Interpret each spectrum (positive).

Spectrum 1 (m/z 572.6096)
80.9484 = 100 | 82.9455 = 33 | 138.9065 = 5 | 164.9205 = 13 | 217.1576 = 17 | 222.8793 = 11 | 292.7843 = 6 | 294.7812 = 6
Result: Likely inorganic or metal-containing ion. Estimated probability 0.65. Elutes at 0.7 min.

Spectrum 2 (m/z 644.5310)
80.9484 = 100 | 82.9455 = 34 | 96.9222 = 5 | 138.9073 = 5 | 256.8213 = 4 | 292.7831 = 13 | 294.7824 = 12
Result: Likely inorganic or metal-containing ion. Estimated probability 0.80. Elutes at 0.7 min.

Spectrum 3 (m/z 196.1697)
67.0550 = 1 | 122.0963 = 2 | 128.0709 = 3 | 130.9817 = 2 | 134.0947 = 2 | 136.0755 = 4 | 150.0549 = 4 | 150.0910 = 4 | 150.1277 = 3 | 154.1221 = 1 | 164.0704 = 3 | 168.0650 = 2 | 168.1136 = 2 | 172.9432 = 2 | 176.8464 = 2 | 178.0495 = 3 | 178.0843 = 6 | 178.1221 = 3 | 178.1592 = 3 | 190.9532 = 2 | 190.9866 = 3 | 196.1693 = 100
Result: Tentative composition C12H22NO+. Elutes at 1.0 min.

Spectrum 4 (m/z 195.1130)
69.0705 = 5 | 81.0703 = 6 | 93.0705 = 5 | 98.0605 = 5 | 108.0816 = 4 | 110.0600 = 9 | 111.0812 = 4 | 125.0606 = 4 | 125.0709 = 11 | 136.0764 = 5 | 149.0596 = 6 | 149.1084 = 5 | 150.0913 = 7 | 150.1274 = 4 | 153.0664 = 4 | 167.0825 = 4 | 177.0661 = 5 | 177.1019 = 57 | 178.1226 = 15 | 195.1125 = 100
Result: Composition C10H15N2O2+; not identified further. This scan alone may not settle the call. Estimated probability 0.94. Elutes at 1.1 min.
Peaks:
  m/z 195.1125 precursor
  m/z 177.1019 C10H13N2O+ (loss of H2O)
  m/z 167.0825 C8H11N2O2+ (loss of C2H4)
  m/z 153.0664 C7H9N2O2+ (loss of C3H6)
  m/z 150.0913 C9H12NO+ (loss of CH3NO)
  m/z 149.1084 C9H13N2+ (loss of CH2O2)
  m/z 149.0596 C9H9O2+ (loss of CH6N2)
  m/z 136.0764 C8H10NO+ (loss of C2H5NO)
  m/z 125.0709 C6H9N2O+ (loss of C4H6O)
  m/z 125.0606 C7H9O2+ (loss of C3H6N2)
  m/z 111.0812 C7H11O+ (loss of C3H4N2O)
  m/z 110.0600 C6H8NO+ (loss of C4H7NO)
  m/z 108.0816 C7H10N+ (loss of C3H5NO2)
  m/z 98.0605 C5H8NO+ (loss of C5H7NO)
  m/z 93.0705 C7H9+
  m/z 81.0703 C6H9+
  m/z 69.0705 C5H9+

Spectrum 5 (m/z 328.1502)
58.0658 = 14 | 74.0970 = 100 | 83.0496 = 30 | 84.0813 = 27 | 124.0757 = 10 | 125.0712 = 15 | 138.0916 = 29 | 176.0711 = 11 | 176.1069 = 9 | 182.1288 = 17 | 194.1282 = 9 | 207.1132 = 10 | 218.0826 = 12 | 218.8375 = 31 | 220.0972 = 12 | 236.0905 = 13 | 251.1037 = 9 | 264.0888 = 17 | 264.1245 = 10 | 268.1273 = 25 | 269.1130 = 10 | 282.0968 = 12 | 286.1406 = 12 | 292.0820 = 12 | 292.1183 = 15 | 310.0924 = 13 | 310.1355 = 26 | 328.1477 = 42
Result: Tentative composition C14H22N3O6+. This ion alone may not settle the call. Estimated probability 0.79. Elutes at 2.0 min.
Peaks:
  m/z 328.1477 precursor
  m/z 286.1406 C12H20N3O5+ (loss of C2H2O)
  m/z 251.1037 C12H15N2O4+ (loss of C2H7NO2)
  m/z 220.0972 C12H14NO3+
  m/z 218.0826 C12H12NO3+
  m/z 207.1132 C11H15N2O2+
  m/z 182.1288 C9H16N3O+
  m/z 176.1069 C11H14NO+
  m/z 176.0711 C10H10NO2+
  m/z 138.0916 C8H12NO+
  m/z 125.0712 C6H9N2O+
  m/z 124.0757 C7H10NO+
  m/z 84.0813 C5H10N+
  m/z 83.0496 C5H7O+
  m/z 74.0970 C4H12N+
  m/z 58.0658 C3H8N+

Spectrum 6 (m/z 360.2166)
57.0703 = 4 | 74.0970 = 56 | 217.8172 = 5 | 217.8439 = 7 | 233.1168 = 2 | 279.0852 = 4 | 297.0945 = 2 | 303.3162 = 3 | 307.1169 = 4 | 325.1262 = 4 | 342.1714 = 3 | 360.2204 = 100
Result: Tentative formulas, best first: C21H30NO4+, score 0.11. By mass alone: 74.0970 C4H12N+, 57.0703 C4H9+. Elutes at 2.6 min.

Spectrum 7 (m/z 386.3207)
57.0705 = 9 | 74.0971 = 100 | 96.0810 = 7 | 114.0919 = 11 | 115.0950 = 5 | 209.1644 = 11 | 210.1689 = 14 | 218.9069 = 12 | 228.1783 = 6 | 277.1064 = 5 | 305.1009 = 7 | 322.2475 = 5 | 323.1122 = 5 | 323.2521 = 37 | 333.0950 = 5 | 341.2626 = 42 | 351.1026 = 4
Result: By mass alone: 114.0919 C6H12NO+, 96.0810 C6H10N+, 74.0971 C4H12N+, 57.0705 C4H9+. Elutes at 3.1 min.

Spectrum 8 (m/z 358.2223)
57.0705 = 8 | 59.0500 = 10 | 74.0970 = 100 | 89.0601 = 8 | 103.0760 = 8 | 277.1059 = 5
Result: Tentative composition C18H32NO6+. Estimated probability 0.61. Elutes at 3.2 min.
Peaks:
  m/z 103.0760 C5H11O2+
  m/z 89.0601 C4H9O2+
  m/z 74.0970 C4H12N+
  m/z 59.0500 C3H7O+
  m/z 57.0705 C4H9+

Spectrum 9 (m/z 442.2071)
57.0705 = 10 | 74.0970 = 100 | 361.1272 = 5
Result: By mass alone: 74.0970 C4H12N+, 57.0705 C4H9+. Elutes at 3.7 min.

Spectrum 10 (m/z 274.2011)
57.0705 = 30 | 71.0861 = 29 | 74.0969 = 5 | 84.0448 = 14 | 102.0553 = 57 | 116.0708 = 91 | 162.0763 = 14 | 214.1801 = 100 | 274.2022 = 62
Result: Ion C14H28NO4+, likely [M+H]+ of C14H27NO4; structure open. Estimated probability 0.88. Elutes at 4.0 min.
Peaks:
  m/z 274.2022 precursor
  m/z 214.1801 C12H24NO2+ (loss of C2H4O2)
  m/z 162.0763 C6H12NO4+
  m/z 116.0708 C5H10NO2+
  m/z 102.0553 C4H8NO2+
  m/z 84.0448 C4H6NO+
  m/z 74.0969 C4H12N+
  m/z 71.0861 C5H11+
  m/z 57.0705 C4H9+

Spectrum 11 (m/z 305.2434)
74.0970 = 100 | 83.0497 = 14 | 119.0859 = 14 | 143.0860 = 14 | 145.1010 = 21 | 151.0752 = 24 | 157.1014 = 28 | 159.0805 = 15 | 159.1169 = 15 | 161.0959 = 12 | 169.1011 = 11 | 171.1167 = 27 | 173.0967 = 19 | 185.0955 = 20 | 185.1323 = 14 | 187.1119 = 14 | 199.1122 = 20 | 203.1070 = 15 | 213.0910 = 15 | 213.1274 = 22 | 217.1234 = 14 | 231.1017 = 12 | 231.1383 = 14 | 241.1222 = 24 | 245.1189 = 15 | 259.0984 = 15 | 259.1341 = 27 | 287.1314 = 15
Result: Composition C15H33N2O4+; not identified further. This ion alone may not settle the call. Much of the strong signal is not assigned to this ion. Elutes at 4.0 min.

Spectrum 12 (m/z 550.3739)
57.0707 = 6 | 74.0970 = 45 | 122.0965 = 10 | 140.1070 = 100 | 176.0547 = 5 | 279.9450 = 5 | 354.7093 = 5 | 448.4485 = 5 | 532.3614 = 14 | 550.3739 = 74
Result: Ion C31H52NO7+, likely [M+H]+ of C31H51NO7; structure open. Estimated probability 0.70. Elutes at 4.0 min.
Peaks:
  m/z 550.3739 precursor
  m/z 140.1070 C8H14NO+
  m/z 122.0965 C8H12N+
  m/z 74.0970 C4H12N+
  m/z 57.0707 C4H9+

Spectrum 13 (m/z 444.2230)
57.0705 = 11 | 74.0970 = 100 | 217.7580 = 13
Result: Tentative formulas, best first: C21H34NO9+, score 0.67. By mass alone: 74.0970 C4H12N+, 57.0705 C4H9+. Elutes at 4.6 min.

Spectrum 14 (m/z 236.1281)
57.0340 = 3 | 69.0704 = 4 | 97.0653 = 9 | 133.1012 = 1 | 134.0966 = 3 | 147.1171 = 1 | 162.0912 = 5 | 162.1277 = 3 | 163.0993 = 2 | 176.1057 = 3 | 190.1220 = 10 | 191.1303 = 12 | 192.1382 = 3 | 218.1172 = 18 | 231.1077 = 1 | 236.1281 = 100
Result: Composition C13H18NO3+; not identified further. Estimated probability 1.00. Elutes at 5.0 min.
Peaks:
  m/z 236.1281 precursor
  m/z 192.1382 C12H18NO+ (loss of CO2)
  m/z 191.1303 C12H17NO+•
  m/z 163.0993 C10H13NO+•
  m/z 162.1277 C11H16N+ (loss of C2H2O3)
  m/z 162.0912 C10H12NO+ (loss of C3H6O2)
  m/z 147.1171 C11H15+ (loss of C2H3NO3)
  m/z 134.0966 C9H12N+
  m/z 133.1012 C10H13+
  m/z 97.0653 C6H9O+
  m/z 69.0704 C5H9+
  m/z 57.0340 C3H5O+

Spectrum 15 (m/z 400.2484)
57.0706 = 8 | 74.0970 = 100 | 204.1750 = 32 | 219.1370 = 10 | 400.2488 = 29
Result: Tentative formulas, best first: C24H34NO4+, score 0.87. The first would be C24H33NO4 as [M+H]+. Under C24H34NO4+: fragments: 204.1750 C14H22N+, 74.0970 C4H12N+, 57.0706 C4H9+. Elutes at 5.1 min.

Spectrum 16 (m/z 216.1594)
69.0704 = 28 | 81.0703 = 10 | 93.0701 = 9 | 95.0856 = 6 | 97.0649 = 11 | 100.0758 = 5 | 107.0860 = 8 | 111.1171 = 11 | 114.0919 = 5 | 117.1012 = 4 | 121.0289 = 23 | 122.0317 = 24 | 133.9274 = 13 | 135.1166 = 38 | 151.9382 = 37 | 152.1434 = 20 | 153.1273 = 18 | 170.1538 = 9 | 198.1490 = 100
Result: Ion C11H22NO3+, likely [M+H]+ of C11H21NO3; structure open. Estimated probability 0.90. Elutes at 5.2 min.
Possible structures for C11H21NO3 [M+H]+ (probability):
  11-amino-11-oxoundecanoic acid, NC(=O)CCCCCCCCCC(=O)O (in silico) (0.12)
  none of these (0.88)
Peaks:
  m/z 198.1490 C11H20NO2+ (loss of H2O)
  m/z 170.1538 C10H20NO+ (loss of CH2O2)
  m/z 153.1273 C10H17O+ (loss of CH5NO2)
  m/z 152.1434 C10H18N+ (loss of CH2O2 + H2O)
  m/z 135.1166 C10H15+ (loss of CH7NO3)
  m/z 114.0919 C6H12NO+
  m/z 111.1171 C8H15+
  m/z 107.0860 C8H11+
  m/z 100.0758 C5H10NO+
  m/z 97.0649 C6H9O+
  m/z 95.0856 C7H11+
  m/z 93.0701 C7H9+
  m/z 81.0703 C6H9+
  m/z 69.0704 C5H9+

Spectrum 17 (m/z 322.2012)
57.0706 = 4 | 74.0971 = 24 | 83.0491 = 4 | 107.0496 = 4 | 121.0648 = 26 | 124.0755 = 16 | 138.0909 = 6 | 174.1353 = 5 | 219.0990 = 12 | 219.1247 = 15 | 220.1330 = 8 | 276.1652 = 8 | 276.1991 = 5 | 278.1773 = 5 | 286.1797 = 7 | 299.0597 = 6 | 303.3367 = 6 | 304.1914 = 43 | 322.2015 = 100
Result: Ion C18H28NO4+, likely [M+H]+ of C18H27NO4; structure open. Estimated probability 0.89. Elutes at 6.3 min.
Peaks:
  m/z 322.2015 precursor
  m/z 304.1914 C18H26NO3+ (loss of H2O)
  m/z 220.1330 C13H18NO2+
  m/z 138.0909 C8H12NO+
  m/z 124.0755 C7H10NO+
  m/z 121.0648 C8H9O+
  m/z 107.0496 C7H7O+
  m/z 83.0491 C5H7O+
  m/z 74.0971 C4H12N+
  m/z 57.0706 C4H9+

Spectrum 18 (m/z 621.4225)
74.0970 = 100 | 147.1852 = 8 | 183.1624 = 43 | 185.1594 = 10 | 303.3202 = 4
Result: Tentative formulas, best first: C33H57N4O7+, score 0.09. By mass alone: 74.0970 C4H12N+. Elutes at 6.9 min.

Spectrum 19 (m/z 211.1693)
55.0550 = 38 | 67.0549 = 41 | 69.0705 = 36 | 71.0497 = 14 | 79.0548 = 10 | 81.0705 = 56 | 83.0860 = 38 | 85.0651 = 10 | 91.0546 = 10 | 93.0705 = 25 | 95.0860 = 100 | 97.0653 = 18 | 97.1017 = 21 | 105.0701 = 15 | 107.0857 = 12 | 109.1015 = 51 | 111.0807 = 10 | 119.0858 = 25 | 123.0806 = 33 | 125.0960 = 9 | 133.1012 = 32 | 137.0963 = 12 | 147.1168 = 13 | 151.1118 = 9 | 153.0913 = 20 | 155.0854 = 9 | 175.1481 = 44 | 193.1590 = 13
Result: Probably FA 13:1;O, C13H24O3, as [M+H-H2O]+. Estimated probability 0.73. Elutes at 7.5 min.
Peaks:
  m/z 193.1590 C13H21O+ (loss of H2O)
  m/z 175.1481 C13H19+ (loss of 2 H2O)
  m/z 153.0913 C9H13O2+ (loss of C4H10)
  m/z 151.1118 C10H15O+ (loss of C3H8O)
  m/z 147.1168 C11H15+ (loss of C2H8O2)
  m/z 137.0963 C9H13O+ (loss of C4H10O)
  m/z 133.1012 C10H13+ (loss of C3H10O2)
  m/z 125.0960 C8H13O+ (loss of C5H10O)
  m/z 123.0806 C8H11O+ (loss of C5H12O)
  m/z 111.0807 C7H11O+
  m/z 109.1015 C8H13+
  m/z 107.0857 C8H11+
  m/z 105.0701 C8H9+
  m/z 97.1017 C7H13+
  m/z 97.0653 C6H9O+
  m/z 95.0860 C7H11+
  m/z 93.0705 C7H9+
  m/z 91.0546 C7H7+
  m/z 85.0651 C5H9O+
  m/z 83.0860 C6H11+
  m/z 81.0705 C6H9+
  m/z 79.0548 C6H7+
  m/z 71.0497 C4H7O+
  m/z 69.0705 C5H9+
  m/z 67.0549 C5H7+
  m/z 55.0550 C4H7+

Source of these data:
Source given for the study: environmental samples
Instrument: Q Exactive
Study design: Marine dissolved organic matter was solid-phase extracted (PPL) from seawater samples collected during the EXPORTS field campaign, including CTD casts and shipboard incubation experiments.
Run details: depth: 50m; setting: shipboard incubation experiment; method: LC-MS/MS positive mode, Q Exactive; material: seawater dissolved organic matter (PPL extract)
Title: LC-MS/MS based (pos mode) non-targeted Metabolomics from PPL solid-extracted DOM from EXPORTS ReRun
